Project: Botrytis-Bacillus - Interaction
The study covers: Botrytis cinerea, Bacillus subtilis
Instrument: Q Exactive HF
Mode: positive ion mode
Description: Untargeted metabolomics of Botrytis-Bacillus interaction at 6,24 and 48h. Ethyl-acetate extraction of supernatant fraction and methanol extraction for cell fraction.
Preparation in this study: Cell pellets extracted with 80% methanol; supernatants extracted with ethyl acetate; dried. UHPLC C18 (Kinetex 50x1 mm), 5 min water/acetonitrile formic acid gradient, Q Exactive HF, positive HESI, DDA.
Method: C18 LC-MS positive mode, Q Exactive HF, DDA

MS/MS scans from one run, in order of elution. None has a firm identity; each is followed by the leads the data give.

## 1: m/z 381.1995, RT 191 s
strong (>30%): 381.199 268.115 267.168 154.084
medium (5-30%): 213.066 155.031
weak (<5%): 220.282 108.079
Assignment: Ion C17H30N2NaO6+, likely [M+Na]+ of C17H30N2O6; structure open. A better scan would help confirm this.
Structure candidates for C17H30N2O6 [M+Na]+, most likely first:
- CC(C)CC(NC(=O)C(CC(C)C)NC(=O)CCCC(=O)O)C(=O)O (in silico) (0.13)
- something else (0.87)
Fragment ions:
- 381.199 C17H30N2NaO6+ precursor
- 268.115 C11H19NNaO5+
- 267.168 C12H24N2NaO3+
- 155.031 C5H8NaO4+
- 154.084 C6H13NNaO2+
- 108.079 C5H11NNa+

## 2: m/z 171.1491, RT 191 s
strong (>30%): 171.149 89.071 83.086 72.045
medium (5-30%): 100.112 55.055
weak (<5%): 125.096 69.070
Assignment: Ion C9H19N2O+, likely [M+H]+ of C9H18N2O; structure open.
Structure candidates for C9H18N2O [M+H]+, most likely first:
- 3-Cyclohexyl-1,1-dimethylurea, CN(C)C(=O)NC1CCCCC1 (0.28)
- something else (0.72)
Fragment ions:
- 171.149 C9H19N2O+ precursor
- 125.096 C8H13O+
- 100.112 C6H14N+
- 89.071 C3H9N2O+
- 83.086 C6H11+
- 72.045 C3H6NO+
- 69.070 C5H9+
- 55.055 C4H7+

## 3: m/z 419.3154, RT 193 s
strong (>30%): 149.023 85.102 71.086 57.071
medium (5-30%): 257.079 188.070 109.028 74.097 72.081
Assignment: Ion C26H43O4+, likely [M+H]+ of C26H42O4; structure open.
Structure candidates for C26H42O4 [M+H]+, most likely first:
- Diisononyl phthalate, CC(C)CCCCCCOC(=O)c1ccccc1C(=O)OCCCCCCC(C)C (0.30)
- Bis(3,5,5-trimethylhexyl) phthalate, CC(CCOC(=O)c1ccccc1C(=O)OCCC(C)CC(C)(C)C)CC(C)(C)C (0.05)
- bis(2,4-dimethylheptyl) benzene-1,2-dicarboxylate, CCCC(C)CC(C)COC(=O)c1ccccc1C(=O)OCC(C)CC(C)CCC (0.03)
- something else (0.62)
Fragment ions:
- 149.023 C8H5O3+
- 85.102 C6H13+
- 71.086 C5H11+
- 57.071 C4H9+

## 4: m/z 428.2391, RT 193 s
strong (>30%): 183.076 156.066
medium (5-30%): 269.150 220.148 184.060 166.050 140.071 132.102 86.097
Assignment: Formula candidates: C20H34N3O7+ (score 0.78, explains 86%). If right, neutral C20H33N3O7, [M+H]+. If C20H34N3O7+: fragments: 269.150 C13H21N2O4+, 184.060 C8H10NO4+, 183.076 C8H11N2O3+, 166.050 C8H8NO3+, 156.066 C7H10NO3+, 140.071 C7H10NO2+, 132.102 C6H14NO2+, 86.097 C5H12N+. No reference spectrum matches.

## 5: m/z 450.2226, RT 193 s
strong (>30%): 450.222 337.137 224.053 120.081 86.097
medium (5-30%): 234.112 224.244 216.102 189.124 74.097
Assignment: Ion C22H32N3O7+, likely [M+H]+ of C22H31N3O7; structure open. A better scan would help confirm this.
Fragment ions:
- 450.222 C22H32N3O7+ precursor
- 224.053 C5H10N3O7+
- 216.102 C13H14NO2+
- 189.124 C8H17N2O3+
- 120.081 C8H10N+
- 86.097 C5H12N+
- 74.097 C4H12N+

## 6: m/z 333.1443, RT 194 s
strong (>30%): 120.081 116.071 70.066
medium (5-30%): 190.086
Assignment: [M+H]+ of C17H20N2O5; probably CC(=O)C(=O)NC(Cc1ccccc1)C(=O)N1CCCC1C(=O)O or a near isomer. Likely class: Carboxylic acids and derivatives.
Structure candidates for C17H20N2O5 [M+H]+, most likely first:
- CC(=O)C(=O)NC(Cc1ccccc1)C(=O)N1CCCC1C(=O)O (0.73)
- something else (0.27)
Fragment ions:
- 190.086 C11H12NO2+
- 120.081 C8H10N+
- 116.071 C5H10NO2+
- 70.066 C4H8N+

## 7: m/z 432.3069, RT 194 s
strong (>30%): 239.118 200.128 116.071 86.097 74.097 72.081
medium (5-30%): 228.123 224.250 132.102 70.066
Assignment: Ion C21H42N3O6+, likely [M+NH4]+ of C21H38N2O6; structure open. Likely class: Carboxylic acids and derivatives.
Fragment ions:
- 228.123 C11H18NO4+
- 200.128 C10H18NO3+
- 132.102 C6H14NO2+
- 116.071 C5H10NO2+
- 86.097 C5H12N+
- 74.097 C4H12N+
- 72.081 C4H10N+
- 70.066 C4H8N+

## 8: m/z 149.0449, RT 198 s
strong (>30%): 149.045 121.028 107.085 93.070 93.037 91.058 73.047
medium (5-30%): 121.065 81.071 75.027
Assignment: Formula: undetermined. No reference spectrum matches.

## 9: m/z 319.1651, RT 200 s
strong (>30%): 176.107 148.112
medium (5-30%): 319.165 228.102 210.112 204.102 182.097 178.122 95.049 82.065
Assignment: Mass differences fit C3H9NO2 to 228.102. Formula candidates: C17H23N2O4+ (score 0.61, explains 78%). If C17H23N2O4+: peaks explained: 228.102 C14H14NO2+, 210.112 C11H16NO3+, 204.102 C12H14NO2+, 182.097 C13H12N+, 178.122 C11H16NO+, 176.107 C11H14NO+, 148.112 C10H14N+, 95.049 C6H7O+, 82.065 C5H8N+. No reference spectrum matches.

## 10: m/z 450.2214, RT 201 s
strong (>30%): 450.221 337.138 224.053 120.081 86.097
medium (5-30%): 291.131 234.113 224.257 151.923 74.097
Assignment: Low-mass fragments fit 120.081 C8H10N+, 86.097 C5H12N+, 74.097 C4H12N+. Formula: undetermined. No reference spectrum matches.

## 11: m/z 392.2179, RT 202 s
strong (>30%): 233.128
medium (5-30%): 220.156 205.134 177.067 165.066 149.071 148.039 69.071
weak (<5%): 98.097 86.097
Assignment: Tentative composition C20H30N3O5+.
Fragment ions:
- 233.128 C13H17N2O2+
- 205.134 C12H17N2O+
- 177.067 C9H9N2O2+
- 165.066 C8H9N2O2+
- 149.071 C8H9N2O+
- 148.039 C8H6NO2+
- 98.097 C6H12N+
- 86.097 C5H12N+
- 69.071 C5H9+

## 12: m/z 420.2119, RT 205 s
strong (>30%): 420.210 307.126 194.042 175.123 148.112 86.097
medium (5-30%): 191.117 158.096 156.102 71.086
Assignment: Ion C19H31N3NaO6+, likely [M+Na]+ of C19H31N3O6; structure open. A better scan would help confirm this.
Fragment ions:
- 420.210 C19H31N3NaO6+ precursor
- 307.126 C13H20N2NaO5+
- 194.042 C7H9NNaO4+
- 175.123 C11H15N2+
- 158.096 C11H12N+
- 156.102 C8H14NO2+
- 148.112 C10H14N+
- 86.097 C5H12N+
- 71.086 C5H11+

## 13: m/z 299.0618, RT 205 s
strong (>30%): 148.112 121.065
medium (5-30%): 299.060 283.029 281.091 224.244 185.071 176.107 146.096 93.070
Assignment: Formula candidates: C12H16N2O3PS+ (score 0.72, explains 67%); C13H16ClN2O2S+ (score 0.09, explains 64%). If right, neutral C12H15N2O3PS, [M+H]+. If C12H16N2O3PS+: peaks explained: 148.112 C10H14N+, 146.096 C10H12N+, 93.070 C7H9+. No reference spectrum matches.

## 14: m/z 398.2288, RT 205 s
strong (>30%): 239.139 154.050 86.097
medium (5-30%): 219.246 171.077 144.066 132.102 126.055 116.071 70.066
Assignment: Tentative composition C19H32N3O6+. Likely class: Carboxylic acids and derivatives.
Fragment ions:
- 239.139 C12H19N2O3+
- 171.077 C7H11N2O3+
- 154.050 C7H8NO3+
- 144.066 C6H10NO3+
- 132.102 C6H14NO2+
- 126.055 C6H8NO2+
- 116.071 C5H10NO2+
- 86.097 C5H12N+
- 70.066 C4H8N+

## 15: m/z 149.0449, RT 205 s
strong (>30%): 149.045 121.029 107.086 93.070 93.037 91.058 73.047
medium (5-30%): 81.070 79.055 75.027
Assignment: Tentative composition C5H9O5+. A better scan would help confirm this. Some main peaks are unassigned, so the spectrum may be mixed.
